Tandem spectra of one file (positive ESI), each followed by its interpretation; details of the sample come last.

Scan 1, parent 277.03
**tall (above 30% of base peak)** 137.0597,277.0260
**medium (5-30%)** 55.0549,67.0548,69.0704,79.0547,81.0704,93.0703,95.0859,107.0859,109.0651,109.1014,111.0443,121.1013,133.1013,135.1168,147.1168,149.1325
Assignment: Small ions: 111.0443 C6H7O2+, 79.0547 C6H7+, 69.0704 C5H9+, 67.0548 C5H7+, 55.0549 C4H7+. Formula: undetermined. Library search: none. Elutes at 313 s.

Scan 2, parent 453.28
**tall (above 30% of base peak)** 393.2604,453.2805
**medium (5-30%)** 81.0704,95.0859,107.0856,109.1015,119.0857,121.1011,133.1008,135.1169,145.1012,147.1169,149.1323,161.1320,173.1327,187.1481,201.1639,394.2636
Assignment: Small ions: 173.1327 C13H17+, 149.1323 C11H17+, 147.1169 C11H15+, 145.1012 C11H13+, 135.1169 C10H15+, 133.1008 C10H13+, 119.0857 C9H11+, 109.1015 C8H13+, 107.0856 C8H11+, 95.0859 C7H11+, 81.0704 C6H9+. Formula: undetermined. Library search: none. Elutes at 303 s.

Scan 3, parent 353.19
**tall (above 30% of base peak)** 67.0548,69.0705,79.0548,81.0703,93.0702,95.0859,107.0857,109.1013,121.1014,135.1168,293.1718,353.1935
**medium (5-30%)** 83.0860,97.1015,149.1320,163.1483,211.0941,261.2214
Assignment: Small ions: 163.1483 C12H19+, 135.1168 C10H15+, 109.1013 C8H13+, 107.0857 C8H11+, 97.1015 C7H13+, 95.0859 C7H11+, 93.0702 C7H9+, 83.0860 C6H11+, 81.0703 C6H9+, 79.0548 C6H7+, 69.0705 C5H9+, 67.0548 C5H7+. Formula: undetermined. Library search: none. Elutes at 279 s.

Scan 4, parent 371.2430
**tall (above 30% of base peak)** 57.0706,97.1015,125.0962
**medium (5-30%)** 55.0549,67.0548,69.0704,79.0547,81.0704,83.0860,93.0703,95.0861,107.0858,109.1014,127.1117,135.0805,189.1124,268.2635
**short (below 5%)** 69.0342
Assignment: Small ions: 135.0805 C9H11O+, 127.1117 C8H15O+, 125.0962 C8H13O+, 109.1014 C8H13+, 107.0858 C8H11+, 97.1015 C7H13+, 95.0861 C7H11+, 93.0703 C7H9+, 83.0860 C6H11+, 81.0704 C6H9+, 79.0547 C6H7+, 69.0704 C5H9+, 67.0548 C5H7+, 57.0706 C4H9+, 55.0549 C4H7+. Formula: undetermined. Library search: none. Elutes at 314 s.

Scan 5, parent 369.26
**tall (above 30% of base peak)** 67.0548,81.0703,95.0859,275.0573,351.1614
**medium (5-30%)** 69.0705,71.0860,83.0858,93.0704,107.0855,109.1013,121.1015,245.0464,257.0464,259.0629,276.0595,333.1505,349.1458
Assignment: Small ions: 109.1013 C8H13+, 107.0855 C8H11+, 95.0859 C7H11+, 93.0704 C7H9+, 83.0858 C6H11+, 81.0703 C6H9+, 71.0860 C5H11+, 69.0705 C5H9+, 67.0548 C5H7+. Formula: undetermined. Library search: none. Elutes at 299 s.

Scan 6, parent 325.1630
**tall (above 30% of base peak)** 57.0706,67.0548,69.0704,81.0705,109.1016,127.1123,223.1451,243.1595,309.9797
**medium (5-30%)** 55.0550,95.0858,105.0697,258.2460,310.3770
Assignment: Small ions: 127.1123 C8H15O+, 109.1016 C8H13+, 105.0697 C8H9+, 95.0858 C7H11+, 81.0705 C6H9+, 69.0704 C5H9+, 67.0548 C5H7+, 57.0706 C4H9+, 55.0550 C4H7+. Formula: undetermined. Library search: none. Elutes at 337 s.

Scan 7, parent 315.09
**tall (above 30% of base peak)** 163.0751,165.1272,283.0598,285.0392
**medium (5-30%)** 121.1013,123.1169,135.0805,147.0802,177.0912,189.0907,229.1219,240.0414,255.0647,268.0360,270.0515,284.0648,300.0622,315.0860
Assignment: Small ions: 135.0805 C9H11O+, 123.1169 C9H15+. Formula: undetermined. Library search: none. Elutes at 260 s.

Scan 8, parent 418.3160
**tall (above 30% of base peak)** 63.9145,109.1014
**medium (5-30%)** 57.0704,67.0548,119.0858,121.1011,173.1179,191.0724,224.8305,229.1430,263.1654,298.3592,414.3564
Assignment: Small ions: 173.1179 C9H17O3+, 119.0858 C9H11+, 109.1014 C8H13+, 67.0548 C5H7+, 57.0704 C4H9+. Formula: undetermined. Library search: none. Elutes at 274 s.

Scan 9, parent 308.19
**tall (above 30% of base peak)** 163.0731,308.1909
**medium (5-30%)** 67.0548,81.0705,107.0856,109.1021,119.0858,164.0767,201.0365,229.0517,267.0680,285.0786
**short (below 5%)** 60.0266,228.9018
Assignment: Small ions: 119.0858 C9H11+, 107.0856 C8H11+, 81.0705 C6H9+, 67.0548 C5H7+. Formula: undetermined. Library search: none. Elutes at 348 s.

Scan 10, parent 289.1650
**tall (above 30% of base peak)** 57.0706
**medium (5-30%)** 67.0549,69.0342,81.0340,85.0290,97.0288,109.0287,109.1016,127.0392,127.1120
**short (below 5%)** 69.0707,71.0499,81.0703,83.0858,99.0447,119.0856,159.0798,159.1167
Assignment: Small ions: 127.1120 C8H15O+, 127.0392 C6H7O3+, 109.1016 C8H13+, 97.0288 C5H5O2+, 85.0290 C4H5O2+, 81.0340 C5H5O+, 69.0342 C4H5O+, 67.0549 C5H7+, 57.0706 C4H9+. Formula: undetermined. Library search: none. Elutes at 292 s.

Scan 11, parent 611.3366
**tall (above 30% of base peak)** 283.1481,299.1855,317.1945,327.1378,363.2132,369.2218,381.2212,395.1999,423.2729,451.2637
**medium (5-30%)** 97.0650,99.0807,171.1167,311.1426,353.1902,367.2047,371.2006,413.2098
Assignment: Small ions: 171.1167 C13H15+, 99.0807 C6H11O+, 97.0650 C6H9O+. Formula: undetermined. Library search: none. Elutes at 318 s.

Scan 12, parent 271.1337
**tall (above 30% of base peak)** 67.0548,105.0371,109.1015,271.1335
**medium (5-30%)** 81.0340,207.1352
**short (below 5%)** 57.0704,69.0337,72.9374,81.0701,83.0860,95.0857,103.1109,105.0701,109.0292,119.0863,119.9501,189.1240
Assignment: Small ions: 109.1015 C8H13+, 105.0701 C8H9+, 95.0857 C7H11+, 83.0860 C6H11+, 81.0701 C6H9+, 81.0340 C5H5O+, 67.0548 C5H7+, 57.0704 C4H9+. Formula: undetermined. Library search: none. Elutes at 252 s.

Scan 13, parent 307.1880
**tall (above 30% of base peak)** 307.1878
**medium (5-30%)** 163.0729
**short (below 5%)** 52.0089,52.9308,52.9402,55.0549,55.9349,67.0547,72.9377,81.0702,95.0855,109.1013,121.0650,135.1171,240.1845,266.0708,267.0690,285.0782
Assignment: Small ions: 135.1171 C10H15+, 109.1013 C8H13+, 95.0855 C7H11+, 81.0702 C6H9+, 67.0547 C5H7+, 55.0549 C4H7+. Formula: undetermined. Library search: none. Elutes at 347 s.

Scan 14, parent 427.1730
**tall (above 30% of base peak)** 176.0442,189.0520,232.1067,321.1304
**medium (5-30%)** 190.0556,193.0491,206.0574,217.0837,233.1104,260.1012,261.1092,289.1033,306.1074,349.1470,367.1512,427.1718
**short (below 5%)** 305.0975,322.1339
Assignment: Formula: undetermined. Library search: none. Elutes at 250 s.

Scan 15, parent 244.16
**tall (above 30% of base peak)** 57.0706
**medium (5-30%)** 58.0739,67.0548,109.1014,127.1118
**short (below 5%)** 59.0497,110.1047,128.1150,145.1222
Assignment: Small ions: 67.0548 C5H7+, 57.0706 C4H9+. Formula: undetermined. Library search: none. Elutes at 278 s.

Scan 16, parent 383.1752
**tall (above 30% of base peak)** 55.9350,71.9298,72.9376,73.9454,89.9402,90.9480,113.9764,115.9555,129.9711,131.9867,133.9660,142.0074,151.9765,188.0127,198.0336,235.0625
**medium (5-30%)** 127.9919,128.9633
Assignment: Reads as iron adduct ion (FeC18H33NO4+). Elutes at 253 s.

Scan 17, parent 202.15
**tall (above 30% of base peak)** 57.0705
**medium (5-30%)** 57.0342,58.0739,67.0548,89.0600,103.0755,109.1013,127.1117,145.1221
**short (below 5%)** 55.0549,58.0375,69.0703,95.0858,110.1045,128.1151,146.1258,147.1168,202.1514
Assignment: Formula: undetermined. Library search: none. Elutes at 228 s.

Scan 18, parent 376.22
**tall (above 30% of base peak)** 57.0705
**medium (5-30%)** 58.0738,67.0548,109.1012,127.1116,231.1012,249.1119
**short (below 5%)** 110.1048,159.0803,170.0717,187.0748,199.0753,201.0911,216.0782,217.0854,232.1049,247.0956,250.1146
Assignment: Ion formula probably C22H31O5+. The selected precursor is its M+1 isotope peak. Elutes at 288 s.

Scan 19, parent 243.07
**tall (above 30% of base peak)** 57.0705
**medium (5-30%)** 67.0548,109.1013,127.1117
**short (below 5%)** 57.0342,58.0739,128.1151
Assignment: Small ions: 109.1013 C8H13+, 67.0548 C5H7+, 57.0705 C4H9+. Formula: undetermined. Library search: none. Elutes at 280 s.

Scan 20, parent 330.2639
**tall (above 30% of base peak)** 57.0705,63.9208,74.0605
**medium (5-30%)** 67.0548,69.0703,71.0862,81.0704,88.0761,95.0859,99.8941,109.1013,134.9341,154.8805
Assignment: Small ions: 109.1013 C8H13+, 95.0859 C7H11+, 88.0761 C4H10NO+, 81.0704 C6H9+, 74.0605 C3H8NO+, 71.0862 C5H11+, 69.0703 C5H9+, 67.0548 C5H7+, 57.0705 C4H9+. Formula: undetermined. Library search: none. Elutes at 347 s.

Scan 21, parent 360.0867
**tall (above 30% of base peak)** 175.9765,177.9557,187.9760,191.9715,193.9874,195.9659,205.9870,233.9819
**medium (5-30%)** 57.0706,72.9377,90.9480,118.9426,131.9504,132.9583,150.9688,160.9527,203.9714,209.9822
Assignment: Small ions: 57.0706 C4H9+. Formula: undetermined. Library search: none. Elutes at 278 s.

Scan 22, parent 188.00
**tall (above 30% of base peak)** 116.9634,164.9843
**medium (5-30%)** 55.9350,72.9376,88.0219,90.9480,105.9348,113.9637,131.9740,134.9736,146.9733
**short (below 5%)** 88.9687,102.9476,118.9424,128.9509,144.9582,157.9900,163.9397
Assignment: Likely inorganic or metal-containing ion. Elutes at 228 s.

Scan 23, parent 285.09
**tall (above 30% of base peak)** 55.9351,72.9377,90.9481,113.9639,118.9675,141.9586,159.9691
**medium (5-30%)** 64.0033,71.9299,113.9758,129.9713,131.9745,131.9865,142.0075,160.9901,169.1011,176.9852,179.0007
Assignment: Formula: undetermined. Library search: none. Elutes at 255 s.

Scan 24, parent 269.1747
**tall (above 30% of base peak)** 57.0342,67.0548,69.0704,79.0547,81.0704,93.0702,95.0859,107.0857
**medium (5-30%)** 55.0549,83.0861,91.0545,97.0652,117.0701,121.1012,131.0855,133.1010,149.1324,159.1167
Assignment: Small ions: 149.1324 C11H17+, 133.1010 C10H13+, 107.0857 C8H11+, 97.0652 C6H9O+, 95.0859 C7H11+, 93.0702 C7H9+, 91.0545 C7H7+, 83.0861 C6H11+, 81.0704 C6H9+, 79.0547 C6H7+, 69.0704 C5H9+, 67.0548 C5H7+, 57.0342 C3H5O+, 55.0549 C4H7+. Formula: undetermined. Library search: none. Elutes at 326 s.

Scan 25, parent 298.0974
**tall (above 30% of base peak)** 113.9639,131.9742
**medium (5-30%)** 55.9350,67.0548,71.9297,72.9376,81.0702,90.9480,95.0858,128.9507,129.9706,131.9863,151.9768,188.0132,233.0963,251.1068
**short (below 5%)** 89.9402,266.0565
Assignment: Small ions: 95.0858 C7H11+, 81.0702 C6H9+, 67.0548 C5H7+. Formula: undetermined. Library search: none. Elutes at 254 s.

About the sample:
Source: Euphorbiaceae
Mass spectrometer: Q-Exactive Plus
Preparation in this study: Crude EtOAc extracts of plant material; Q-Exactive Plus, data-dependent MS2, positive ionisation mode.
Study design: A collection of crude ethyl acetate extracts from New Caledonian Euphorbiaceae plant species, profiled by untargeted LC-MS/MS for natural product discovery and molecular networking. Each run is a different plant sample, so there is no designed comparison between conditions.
Material: plant crude extract
Setting: New Caledonia
Method: Q-Exactive Plus, ddMS2, positive mode
Extract: ethyl acetate
Project: New Caledonian Euphorbiaceae part1
Keywords: euphorbiaceae, new-caledonia
MassIVE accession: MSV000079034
